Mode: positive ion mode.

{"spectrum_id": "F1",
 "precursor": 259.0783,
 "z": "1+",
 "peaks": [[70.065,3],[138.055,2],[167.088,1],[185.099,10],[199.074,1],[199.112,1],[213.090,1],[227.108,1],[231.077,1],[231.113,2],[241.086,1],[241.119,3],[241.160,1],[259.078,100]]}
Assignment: By mass alone: 70.065 C4H8N+. Possible markers: 70.065 (proline immonium). RT 85 s.

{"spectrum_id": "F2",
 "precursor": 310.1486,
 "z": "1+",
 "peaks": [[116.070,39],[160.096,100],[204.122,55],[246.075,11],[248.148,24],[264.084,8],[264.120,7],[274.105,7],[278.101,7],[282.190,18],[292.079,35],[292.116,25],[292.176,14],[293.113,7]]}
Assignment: Candidate ion formulas, none certain: C12H24NO8+ 0.66. If C12H24NO8+: peaks explained: 248.148 C11H22NO5+, 204.122 C9H18NO4+, 160.096 C7H14NO3+. RT 142 s.

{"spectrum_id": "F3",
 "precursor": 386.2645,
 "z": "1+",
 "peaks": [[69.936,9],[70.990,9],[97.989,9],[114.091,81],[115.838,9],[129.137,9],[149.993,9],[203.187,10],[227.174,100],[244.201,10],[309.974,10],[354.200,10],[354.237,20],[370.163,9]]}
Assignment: Mass differences fit CH4O to 354.237. C19H36N3O5+; most likely C19H35N3O5 as [M+H]+. No structure assigned. A better scan would help confirm this. RT 242 s.

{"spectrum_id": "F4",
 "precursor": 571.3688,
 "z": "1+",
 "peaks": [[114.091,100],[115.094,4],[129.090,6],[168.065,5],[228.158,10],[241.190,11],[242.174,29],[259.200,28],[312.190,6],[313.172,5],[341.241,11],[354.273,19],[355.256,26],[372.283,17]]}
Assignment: Candidate ion formulas, none certain: C28H51N4O8+ 0.69. The first would be C28H50N4O8 as [M+H]+. If C28H51N4O8+: peaks explained: 355.256 C19H35N2O4+, 259.200 C13H27N2O3+, 242.174 C13H24NO3+, 114.091 C6H12NO+. RT 323 s.

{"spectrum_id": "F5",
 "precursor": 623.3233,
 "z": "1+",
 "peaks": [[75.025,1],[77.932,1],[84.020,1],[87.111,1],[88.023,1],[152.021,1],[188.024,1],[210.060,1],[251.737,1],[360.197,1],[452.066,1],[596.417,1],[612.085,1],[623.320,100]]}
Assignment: The ion is C27H52NaO14+. This ion alone may not settle the call. RT 344 s.

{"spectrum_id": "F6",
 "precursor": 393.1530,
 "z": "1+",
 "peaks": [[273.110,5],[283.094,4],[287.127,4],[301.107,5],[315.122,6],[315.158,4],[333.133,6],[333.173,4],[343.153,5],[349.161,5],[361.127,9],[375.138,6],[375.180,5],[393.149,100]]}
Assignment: Mass differences fit CO2 to 349.161. RT 361 s.

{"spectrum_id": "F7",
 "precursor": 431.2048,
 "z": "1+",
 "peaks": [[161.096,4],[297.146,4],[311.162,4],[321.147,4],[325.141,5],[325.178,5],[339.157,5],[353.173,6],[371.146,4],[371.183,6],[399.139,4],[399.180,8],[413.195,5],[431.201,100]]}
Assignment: Mass differences fit C2H4O2 to 371.183. Ion formula probably C24H31O7+. This ion alone may not settle the call. RT 491 s.

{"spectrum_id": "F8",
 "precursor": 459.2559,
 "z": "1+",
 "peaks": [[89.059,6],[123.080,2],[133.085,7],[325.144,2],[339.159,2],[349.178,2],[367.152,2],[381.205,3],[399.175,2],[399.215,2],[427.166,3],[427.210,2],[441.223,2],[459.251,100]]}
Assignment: By mass alone: 133.085 C6H13O3+, 123.080 C8H11O+, 89.059 C4H9O2+. Possible markers: 133.085 (polyethylene glycol unit), 89.059 (polyethylene glycol unit). RT 503 s.

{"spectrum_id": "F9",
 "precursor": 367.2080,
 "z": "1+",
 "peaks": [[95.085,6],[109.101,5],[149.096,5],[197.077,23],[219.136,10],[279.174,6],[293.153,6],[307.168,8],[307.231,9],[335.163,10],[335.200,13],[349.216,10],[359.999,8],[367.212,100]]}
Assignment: By mass alone: 109.101 C8H13+, 95.085 C7H11+. RT 587 s.

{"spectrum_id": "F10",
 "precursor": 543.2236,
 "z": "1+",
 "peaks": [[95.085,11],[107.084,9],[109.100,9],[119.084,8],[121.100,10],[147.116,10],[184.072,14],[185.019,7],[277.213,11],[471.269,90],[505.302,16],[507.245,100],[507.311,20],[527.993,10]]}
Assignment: Mass differences fit HCl to 507.245. By mass alone: 121.100 C9H13+, 107.084 C8H11+, 95.085 C7H11+. RT 632 s.

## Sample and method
Source given for the study: environmental samples
MS platform: LTQ Orbitrap Elite
Material: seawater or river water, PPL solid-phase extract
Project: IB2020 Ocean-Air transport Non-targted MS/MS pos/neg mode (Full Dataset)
